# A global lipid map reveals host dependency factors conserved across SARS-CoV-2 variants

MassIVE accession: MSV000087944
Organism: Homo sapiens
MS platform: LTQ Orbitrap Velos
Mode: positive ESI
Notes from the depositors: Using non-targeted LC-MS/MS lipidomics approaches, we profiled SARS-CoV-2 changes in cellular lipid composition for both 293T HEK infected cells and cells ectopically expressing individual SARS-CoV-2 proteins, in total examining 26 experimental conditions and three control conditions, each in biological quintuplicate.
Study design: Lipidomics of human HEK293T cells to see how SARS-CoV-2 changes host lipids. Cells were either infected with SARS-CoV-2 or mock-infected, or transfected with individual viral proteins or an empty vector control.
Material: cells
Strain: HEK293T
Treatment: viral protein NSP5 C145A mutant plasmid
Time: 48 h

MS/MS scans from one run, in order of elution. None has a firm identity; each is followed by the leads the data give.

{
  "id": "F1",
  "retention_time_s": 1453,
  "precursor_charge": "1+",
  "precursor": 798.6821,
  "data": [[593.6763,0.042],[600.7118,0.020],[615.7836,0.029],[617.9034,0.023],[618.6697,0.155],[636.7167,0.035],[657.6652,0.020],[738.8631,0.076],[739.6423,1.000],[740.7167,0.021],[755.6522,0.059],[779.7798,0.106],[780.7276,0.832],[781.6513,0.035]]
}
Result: Best ion formula, uncertain: C47H92NO8+. This scan alone may not settle the call.

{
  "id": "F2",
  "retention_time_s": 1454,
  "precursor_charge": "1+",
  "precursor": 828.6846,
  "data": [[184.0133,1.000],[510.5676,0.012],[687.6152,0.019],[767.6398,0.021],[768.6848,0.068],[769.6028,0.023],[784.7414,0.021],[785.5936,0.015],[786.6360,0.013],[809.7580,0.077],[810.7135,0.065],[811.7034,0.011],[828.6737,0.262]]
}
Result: Best ion formula, uncertain: C48H95NO7P+. This scan alone may not settle the call.

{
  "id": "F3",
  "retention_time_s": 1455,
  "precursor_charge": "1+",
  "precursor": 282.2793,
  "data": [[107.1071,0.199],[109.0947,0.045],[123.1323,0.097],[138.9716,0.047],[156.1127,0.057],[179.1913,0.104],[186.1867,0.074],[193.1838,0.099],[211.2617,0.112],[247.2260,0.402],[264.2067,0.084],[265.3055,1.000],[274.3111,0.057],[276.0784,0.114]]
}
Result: Best ion formula, uncertain: C18H36NO+. Much of the strong signal is not assigned to this ion.

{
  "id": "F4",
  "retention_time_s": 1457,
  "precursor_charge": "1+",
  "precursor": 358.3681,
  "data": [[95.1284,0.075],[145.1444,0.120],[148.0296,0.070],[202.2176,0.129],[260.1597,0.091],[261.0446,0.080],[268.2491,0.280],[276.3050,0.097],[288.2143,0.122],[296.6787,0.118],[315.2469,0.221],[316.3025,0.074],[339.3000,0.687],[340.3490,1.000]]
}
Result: Best ion formula, uncertain: C22H48NO2+. Much of the strong signal is not assigned to this ion.

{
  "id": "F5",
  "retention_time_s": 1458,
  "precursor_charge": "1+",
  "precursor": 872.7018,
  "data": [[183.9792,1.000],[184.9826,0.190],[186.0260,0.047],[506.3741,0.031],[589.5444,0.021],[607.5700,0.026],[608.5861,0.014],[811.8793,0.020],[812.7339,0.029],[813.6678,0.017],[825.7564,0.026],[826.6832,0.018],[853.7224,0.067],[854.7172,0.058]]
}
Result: Probably PC 42:2, C50H96NO8P, as [M+H]+. The selected precursor is its M+2 isotope peak.

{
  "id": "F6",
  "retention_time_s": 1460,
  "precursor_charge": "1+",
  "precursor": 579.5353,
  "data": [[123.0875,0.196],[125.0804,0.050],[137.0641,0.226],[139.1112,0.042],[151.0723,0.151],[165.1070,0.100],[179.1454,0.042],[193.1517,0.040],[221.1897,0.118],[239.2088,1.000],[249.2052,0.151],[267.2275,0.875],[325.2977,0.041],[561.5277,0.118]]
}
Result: The ion is C37H71O4+. This scan alone may not settle the call. Much of the strong signal is not assigned to this ion.

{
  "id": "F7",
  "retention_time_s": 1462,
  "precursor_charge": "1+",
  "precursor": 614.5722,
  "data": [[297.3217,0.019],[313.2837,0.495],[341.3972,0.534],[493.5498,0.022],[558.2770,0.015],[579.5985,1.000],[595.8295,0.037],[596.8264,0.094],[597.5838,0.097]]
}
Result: Best ion formula, uncertain: C37H76NO5+. This scan alone may not settle the call. Much of the strong signal is not assigned to this ion.

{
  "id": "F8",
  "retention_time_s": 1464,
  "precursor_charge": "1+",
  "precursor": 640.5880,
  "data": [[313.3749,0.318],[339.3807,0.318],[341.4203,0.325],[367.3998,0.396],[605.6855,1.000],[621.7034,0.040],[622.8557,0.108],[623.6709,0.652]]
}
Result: Best ion formula, uncertain: C39H78NO5+. Much of the strong signal is not assigned to this ion.

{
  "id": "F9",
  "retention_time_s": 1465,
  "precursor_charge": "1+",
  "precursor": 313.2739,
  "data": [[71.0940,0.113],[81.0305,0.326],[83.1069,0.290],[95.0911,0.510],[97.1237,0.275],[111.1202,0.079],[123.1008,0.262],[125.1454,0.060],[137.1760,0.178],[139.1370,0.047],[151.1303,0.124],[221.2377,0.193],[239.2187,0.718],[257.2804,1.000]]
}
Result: Best ion formula, uncertain: C19H37O3+. This scan alone may not settle the call. Much of the strong signal is not assigned to this ion.

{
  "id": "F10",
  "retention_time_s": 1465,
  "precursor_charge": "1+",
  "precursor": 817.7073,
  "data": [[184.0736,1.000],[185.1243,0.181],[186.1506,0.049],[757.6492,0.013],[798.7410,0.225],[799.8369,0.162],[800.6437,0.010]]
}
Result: A weak lead: SM 42:1;O2, C47H95N2O6P, [M+H]+. The selected precursor is its M+2 isotope peak.

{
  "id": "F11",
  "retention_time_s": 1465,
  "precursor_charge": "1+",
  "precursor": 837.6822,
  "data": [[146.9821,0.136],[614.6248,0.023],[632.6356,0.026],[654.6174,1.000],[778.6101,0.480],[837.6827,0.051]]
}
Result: Assigned ions: 778.6101 C44H86NNaO6P+, 146.9821 C2H5NaO4P+. Probably SM 42:1;O2, C47H95N2O6P, as [M+Na]+.

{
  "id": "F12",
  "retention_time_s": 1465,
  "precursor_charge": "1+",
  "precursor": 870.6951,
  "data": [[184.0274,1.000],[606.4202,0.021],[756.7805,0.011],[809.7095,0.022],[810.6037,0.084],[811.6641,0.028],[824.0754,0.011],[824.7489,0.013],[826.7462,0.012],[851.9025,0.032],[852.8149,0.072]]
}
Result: Best ion formula, uncertain: C50H97NO8P+.

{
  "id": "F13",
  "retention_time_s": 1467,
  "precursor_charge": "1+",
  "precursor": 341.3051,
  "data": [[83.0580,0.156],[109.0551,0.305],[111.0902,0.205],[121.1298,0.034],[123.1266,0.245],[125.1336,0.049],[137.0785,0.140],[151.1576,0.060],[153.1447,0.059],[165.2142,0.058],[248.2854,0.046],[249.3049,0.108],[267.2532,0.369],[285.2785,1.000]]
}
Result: Best ion formula, uncertain: C21H41O3+. Much of the strong signal is not assigned to this ion.

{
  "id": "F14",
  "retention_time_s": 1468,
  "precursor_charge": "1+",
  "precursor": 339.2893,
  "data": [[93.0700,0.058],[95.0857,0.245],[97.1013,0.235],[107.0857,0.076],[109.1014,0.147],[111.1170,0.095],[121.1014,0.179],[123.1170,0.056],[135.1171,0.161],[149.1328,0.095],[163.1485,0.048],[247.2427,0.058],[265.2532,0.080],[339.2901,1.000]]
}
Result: Peaks explained: 135.1171 C10H15+, 121.1014 C9H13+, 97.1013 C7H13+, 95.0857 C7H11+. Likely formula C21H40O4 ([M+H-H2O]+, ion C21H39O3+).

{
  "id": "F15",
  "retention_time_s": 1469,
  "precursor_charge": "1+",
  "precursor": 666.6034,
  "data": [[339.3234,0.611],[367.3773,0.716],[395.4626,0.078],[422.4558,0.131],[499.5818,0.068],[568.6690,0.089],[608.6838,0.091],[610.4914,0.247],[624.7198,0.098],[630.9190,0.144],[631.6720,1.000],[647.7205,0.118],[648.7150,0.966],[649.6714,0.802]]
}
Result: Best ion formula, uncertain: C41H80NO5+. This scan alone may not settle the call. Much of the strong signal is not assigned to this ion.

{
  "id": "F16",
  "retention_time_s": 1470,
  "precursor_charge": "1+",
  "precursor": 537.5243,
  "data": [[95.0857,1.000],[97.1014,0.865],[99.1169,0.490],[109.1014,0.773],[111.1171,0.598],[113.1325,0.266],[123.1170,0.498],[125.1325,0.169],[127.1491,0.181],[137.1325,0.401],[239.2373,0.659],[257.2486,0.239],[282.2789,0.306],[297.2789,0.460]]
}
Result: Tentative formulas, best first: C35H69O3+ (83% of fragment height). If right, neutral C35H68O3, [M+H]+. If C35H69O3+: assigned ions: 97.1014 C7H13+, 95.0857 C7H11+.

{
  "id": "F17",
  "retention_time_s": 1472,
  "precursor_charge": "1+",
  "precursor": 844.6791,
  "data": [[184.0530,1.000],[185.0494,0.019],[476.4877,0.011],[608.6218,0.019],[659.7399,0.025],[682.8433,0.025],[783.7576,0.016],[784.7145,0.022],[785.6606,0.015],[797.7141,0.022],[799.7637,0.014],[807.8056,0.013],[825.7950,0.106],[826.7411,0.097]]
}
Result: Best ion formula, uncertain: C48H95NO8P+. This scan alone may not settle the call.

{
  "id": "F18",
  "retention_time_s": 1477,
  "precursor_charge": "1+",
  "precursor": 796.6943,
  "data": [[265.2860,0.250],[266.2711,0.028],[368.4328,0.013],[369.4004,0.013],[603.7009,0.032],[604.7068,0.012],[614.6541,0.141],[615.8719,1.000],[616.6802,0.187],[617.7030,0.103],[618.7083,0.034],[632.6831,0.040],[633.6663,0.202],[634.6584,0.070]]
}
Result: Best ion formula, uncertain: C48H92NO7+. The selected precursor is its M+2 isotope peak.

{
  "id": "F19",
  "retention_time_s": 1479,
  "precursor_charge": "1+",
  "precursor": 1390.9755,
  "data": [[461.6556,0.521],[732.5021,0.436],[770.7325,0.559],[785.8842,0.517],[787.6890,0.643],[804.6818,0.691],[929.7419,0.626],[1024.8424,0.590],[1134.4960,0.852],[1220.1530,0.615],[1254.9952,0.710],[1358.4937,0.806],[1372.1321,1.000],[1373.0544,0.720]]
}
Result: Best ion formula, uncertain: C75H142NO17P2+. This scan alone may not settle the call.

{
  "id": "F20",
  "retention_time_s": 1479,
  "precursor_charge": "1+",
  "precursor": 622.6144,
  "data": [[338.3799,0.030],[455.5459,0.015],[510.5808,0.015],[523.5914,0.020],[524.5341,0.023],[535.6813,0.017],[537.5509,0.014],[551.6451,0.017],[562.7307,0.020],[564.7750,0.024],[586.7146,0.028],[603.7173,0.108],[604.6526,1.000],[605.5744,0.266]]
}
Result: The ion is C40H80NO3+. This scan alone may not settle the call. Much of the strong signal is not assigned to this ion.

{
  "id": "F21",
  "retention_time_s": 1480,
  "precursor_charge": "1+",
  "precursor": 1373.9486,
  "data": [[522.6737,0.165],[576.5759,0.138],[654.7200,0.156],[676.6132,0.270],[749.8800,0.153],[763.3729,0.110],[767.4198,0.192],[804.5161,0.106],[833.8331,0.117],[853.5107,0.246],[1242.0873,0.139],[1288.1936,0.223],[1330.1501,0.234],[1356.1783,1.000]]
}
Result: Best ion formula, uncertain: C75H139O17P2+. This ion alone may not settle the call.

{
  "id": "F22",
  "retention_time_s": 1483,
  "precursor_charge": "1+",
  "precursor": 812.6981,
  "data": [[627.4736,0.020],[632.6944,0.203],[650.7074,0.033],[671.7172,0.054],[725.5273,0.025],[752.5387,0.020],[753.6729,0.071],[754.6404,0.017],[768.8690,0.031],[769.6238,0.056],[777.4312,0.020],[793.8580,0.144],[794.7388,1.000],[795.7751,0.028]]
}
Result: The ion is C48H94NO8+. This scan alone may not settle the call. Much of the strong signal is not assigned to this ion.

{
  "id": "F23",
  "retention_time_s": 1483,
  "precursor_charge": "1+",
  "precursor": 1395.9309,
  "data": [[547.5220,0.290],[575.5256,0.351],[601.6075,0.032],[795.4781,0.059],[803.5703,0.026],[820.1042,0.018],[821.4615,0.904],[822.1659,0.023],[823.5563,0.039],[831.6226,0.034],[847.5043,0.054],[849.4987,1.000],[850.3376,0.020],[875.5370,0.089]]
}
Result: Best ion formula, uncertain: C75H138NaO17P2+. This scan alone may not settle the call. Much of the strong signal is not assigned to this ion.

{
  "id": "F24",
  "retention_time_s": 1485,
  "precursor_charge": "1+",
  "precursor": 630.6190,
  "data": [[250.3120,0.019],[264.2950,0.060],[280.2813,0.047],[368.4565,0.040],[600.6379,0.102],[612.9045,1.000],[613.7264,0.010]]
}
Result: Likely inorganic or metal-containing ion.

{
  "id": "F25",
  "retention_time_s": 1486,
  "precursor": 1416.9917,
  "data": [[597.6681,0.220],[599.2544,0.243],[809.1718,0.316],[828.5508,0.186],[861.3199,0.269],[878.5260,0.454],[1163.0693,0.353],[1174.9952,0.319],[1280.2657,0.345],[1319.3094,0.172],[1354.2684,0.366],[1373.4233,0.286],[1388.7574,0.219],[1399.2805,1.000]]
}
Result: Best ion formula, uncertain: C77H144NO17P2+. This scan alone may not settle the call.

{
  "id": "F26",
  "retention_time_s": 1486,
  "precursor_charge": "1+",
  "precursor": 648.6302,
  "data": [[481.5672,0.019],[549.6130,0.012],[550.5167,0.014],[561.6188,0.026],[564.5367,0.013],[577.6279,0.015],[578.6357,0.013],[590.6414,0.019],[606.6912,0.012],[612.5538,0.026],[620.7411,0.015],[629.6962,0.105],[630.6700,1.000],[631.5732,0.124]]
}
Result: Likely inorganic or metal-containing ion.

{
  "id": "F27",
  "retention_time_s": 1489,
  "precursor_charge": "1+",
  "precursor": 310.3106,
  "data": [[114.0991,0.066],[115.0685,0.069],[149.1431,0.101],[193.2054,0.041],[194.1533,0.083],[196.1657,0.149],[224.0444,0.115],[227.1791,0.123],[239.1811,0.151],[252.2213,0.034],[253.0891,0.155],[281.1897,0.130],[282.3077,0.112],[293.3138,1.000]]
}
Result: Best ion formula, uncertain: C20H40NO+. This scan alone may not settle the call. Much of the strong signal is not assigned to this ion.

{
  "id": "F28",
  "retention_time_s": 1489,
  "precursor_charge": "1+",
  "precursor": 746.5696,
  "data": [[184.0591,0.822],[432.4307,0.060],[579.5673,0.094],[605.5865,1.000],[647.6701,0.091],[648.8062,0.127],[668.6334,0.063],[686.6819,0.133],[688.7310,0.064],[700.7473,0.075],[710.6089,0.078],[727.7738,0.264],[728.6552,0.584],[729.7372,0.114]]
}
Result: Best ion formula, uncertain: C41H81NO8P+.

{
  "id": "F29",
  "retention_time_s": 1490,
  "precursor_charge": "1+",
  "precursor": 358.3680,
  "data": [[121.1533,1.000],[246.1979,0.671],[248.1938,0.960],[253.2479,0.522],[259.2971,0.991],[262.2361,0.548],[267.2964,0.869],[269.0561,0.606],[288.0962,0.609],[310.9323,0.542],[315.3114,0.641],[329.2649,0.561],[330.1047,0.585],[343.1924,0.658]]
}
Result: Best ion formula, uncertain: C22H48NO2+.
